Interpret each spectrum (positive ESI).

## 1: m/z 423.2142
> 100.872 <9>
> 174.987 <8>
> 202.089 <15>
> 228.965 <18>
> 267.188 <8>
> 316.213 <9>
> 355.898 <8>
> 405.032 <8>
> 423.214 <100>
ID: Best ion formula, uncertain: C24H32NaO5+. Another ion of the same compound would help confirm this. Retention 1695 s. Collision energy 23.

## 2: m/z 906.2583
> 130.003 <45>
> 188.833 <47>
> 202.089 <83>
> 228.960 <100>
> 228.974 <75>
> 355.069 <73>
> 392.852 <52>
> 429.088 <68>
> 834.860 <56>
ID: Reads as siloxane background ion. A better scan would help confirm this. Confidence 0.93. Retention 1698 s. Collision energy 23.

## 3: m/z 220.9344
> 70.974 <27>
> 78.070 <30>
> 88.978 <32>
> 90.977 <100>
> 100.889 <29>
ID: Reads as inorganic or metal-containing ion. Confidence 0.65. The spectrum may be mixed. Retention 1702 s. Collision energy 23.

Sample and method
Organism: Homo sapiens
MS platform: Thermo Orbitrap Exploris 240
Treatment: HCMV infection (TB40/E-GFP)
Strain: HFF-hTERT fibroblasts
Material: cultured fibroblast cells
Time: 48 hours post infection
Sample metadata: chromatography: Reversed phase; Phenomenex Kinetex C18 (100 x 2.1mm,2.6um); sample source: Primary human fibroblast cells (HFF)
Study: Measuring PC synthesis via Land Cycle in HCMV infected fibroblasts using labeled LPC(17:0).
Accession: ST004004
